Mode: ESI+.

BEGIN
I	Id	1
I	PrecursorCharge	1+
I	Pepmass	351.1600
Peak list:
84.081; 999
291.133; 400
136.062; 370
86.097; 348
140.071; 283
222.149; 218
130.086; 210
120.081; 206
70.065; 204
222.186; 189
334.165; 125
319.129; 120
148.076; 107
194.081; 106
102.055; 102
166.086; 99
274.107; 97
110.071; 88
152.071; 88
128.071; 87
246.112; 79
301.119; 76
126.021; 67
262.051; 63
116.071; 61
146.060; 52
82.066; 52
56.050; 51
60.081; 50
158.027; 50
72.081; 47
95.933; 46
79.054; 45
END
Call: Low-mass fragments fit 152.071 C8H10NO2+, 140.071 C7H10NO2+, 136.062 C5H6N5+, 130.086 C6H12NO2+, 128.071 C6H10NO2+, 120.081 C8H10N+, 116.071 C5H10NO2+, 110.071 C5H8N3+, 102.055 C4H8NO2+, 86.097 C5H12N+, 84.081 C5H10N+, 82.066 C5H8N+, 70.065 C4H8N+, 56.050 C3H6N+. Commonly read as 136.062 (protonated adenine), 120.081 (phenylalanine immonium), 86.097 (leucine or isoleucine immonium), though other structures fit. It comes off at 2.4 min.

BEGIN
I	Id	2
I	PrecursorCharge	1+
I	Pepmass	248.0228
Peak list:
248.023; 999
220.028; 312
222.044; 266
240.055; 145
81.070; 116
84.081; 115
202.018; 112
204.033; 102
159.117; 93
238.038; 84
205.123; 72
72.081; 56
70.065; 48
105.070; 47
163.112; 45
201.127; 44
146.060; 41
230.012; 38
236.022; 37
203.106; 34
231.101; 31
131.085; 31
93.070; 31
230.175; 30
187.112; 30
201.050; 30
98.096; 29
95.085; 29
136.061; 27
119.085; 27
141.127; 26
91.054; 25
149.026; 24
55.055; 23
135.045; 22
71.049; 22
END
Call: Likely calcium adduct ion: CaC10H10NO4+. It comes off at 2.4 min.

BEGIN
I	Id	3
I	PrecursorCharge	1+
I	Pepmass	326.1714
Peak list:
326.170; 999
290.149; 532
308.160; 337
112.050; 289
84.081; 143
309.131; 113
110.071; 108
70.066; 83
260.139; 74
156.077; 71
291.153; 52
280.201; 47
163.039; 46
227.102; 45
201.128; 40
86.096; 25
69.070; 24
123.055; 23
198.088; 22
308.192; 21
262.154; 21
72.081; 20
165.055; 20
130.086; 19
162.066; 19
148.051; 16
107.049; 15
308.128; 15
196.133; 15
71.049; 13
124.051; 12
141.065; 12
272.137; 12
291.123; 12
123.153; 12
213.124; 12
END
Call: Tentative composition C15H24N3O5+. This spectrum alone may not be enough to confirm it. It comes off at 2.4 min.
Peak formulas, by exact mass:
  69.070 C5H9+
  70.066 C4H8N+
  84.081 C5H10N+
  86.096 C5H12N+
  110.071 C5H8N3+
  112.050 C4H6N3O+
  123.055 C6H7N2O+
  156.077 C6H10N3O2+ loss of C9H14O3
  163.039 C9H7O3+ loss of C6H17N3O2
  198.088 C8H12N3O3+ loss of C7H12O2
  201.128 C14H17O+ loss of CH7N3O4
  227.102 C10H15N2O4+ loss of C5H9NO
  260.139 C14H18N3O2+ loss of CH6O3
  290.149 C15H20N3O3+ loss of 2 H2O
  308.160 C15H22N3O4+ loss of H2O
  326.170 C15H24N3O5+ precursor

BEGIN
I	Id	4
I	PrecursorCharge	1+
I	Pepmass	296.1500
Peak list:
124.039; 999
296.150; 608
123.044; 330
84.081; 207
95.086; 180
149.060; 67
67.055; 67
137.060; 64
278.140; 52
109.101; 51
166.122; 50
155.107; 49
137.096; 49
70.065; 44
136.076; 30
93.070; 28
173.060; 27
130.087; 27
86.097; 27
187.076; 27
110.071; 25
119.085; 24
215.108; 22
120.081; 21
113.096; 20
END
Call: Ranked ion formulas (unconfirmed): C15H22NO5+ 0.85. Top candidate: [M+H]+ of C15H21NO5. If C15H22NO5+: assigned ions: 278.140 C15H20NO4+, 166.122 C10H16NO+, 155.107 C9H15O2+, 149.060 C9H9O2+, 137.096 C9H13O+, 137.060 C8H9O2+, 124.039 C6H6NO2+, 123.044 C7H7O2+, 109.101 C8H13+, 95.086 C7H11+, 84.081 C5H10N+, 70.065 C4H8N+, 67.055 C5H7+. It comes off at 2.4 min.

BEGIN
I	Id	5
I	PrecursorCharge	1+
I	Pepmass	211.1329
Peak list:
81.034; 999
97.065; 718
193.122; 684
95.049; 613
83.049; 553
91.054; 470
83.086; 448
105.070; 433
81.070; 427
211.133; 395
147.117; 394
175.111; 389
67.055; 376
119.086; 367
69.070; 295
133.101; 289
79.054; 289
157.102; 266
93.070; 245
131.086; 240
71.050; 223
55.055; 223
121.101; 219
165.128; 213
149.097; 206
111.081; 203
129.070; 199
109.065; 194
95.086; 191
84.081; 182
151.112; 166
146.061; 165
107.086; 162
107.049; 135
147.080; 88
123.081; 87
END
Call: Losses from the precursor: H2O to 193.122, 2 H2O to 175.111, 3 H2O to 157.102, CH2O2 + H2O to 147.117. Low-mass fragments fit 151.112 C10H15O+, 149.097 C10H13O+, 147.117 C11H15+, 133.101 C10H13+, 123.081 C8H11O+, 121.101 C9H13+, 119.086 C9H11+, 111.081 C7H11O+, 109.065 C7H9O+, 107.086 C8H11+, 107.049 C7H7O+, 105.070 C8H9+, 97.065 C6H9O+, 95.086 C7H11+, 95.049 C6H7O+, 93.070 C7H9+, 91.054 C7H7+, 83.086 C6H11+, 83.049 C5H7O+, 81.070 C6H9+, 81.034 C5H5O+, 79.054 C6H7+, 71.050 C4H7O+, 69.070 C5H9+, 67.055 C5H7+, 55.055 C4H7+. Commonly read as 91.054 (benzyl or tropylium), though other structures fit. It comes off at 2.4 min.

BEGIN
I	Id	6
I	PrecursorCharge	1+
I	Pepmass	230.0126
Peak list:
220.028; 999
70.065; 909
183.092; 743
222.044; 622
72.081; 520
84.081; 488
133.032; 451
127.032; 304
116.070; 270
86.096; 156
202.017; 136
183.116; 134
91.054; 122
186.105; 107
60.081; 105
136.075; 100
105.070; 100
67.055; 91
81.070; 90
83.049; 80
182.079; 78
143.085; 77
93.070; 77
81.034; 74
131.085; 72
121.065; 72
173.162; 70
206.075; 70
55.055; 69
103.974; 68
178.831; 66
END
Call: Losses from the precursor: CO to 202.017. Low-mass fragments fit 91.054 C7H7+, 83.049 C5H7O+, 81.034 C5H5O+, 67.055 C5H7+, 55.055 C4H7+. It comes off at 2.4 min.

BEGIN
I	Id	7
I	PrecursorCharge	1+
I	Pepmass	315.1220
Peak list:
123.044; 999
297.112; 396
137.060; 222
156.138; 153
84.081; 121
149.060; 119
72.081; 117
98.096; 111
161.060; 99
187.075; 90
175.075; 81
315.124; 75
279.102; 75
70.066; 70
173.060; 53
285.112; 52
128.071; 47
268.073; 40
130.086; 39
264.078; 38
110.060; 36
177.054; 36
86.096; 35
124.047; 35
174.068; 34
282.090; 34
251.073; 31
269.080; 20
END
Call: Losses from the precursor: H2O to 297.112. Low-mass fragments fit 156.138 C9H18NO+, 123.044 C7H7O2+, 98.096 C6H12N+, 84.081 C5H10N+, 72.081 C4H10N+, 70.066 C4H8N+. It comes off at 2.4 min.

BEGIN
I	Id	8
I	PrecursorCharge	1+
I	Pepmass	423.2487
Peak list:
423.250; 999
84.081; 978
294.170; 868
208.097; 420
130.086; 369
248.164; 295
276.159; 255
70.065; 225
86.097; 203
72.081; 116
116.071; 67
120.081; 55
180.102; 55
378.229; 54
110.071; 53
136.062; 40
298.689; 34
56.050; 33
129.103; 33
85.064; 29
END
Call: Ranked ion formulas (unconfirmed): C22H35N2O6+ 0.70. If C22H35N2O6+: fragment formulas: 294.170 C16H24NO4+, 276.159 C16H22NO3+, 248.164 C15H22NO2+, 208.097 C11H14NO3+, 180.102 C10H14NO2+, 130.086 C6H12NO2+, 120.081 C8H10N+, 116.071 C5H10NO2+, 86.097 C5H12N+, 84.081 C5H10N+, 72.081 C4H10N+, 70.065 C4H8N+. It comes off at 2.4 min.

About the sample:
Organism: Mus musculus
MS platform: Q Exactive
Time: post stress
Extract: methanol-water (1:1)
Treatment: MV
Method: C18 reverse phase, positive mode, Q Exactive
Sleep: ad libitum
Strain: C57BL/6N
Material: stool
Latitude and longitude as deposited: 42.06 N, 87.67 W
Title: ONR Primary - Stool
MassIVE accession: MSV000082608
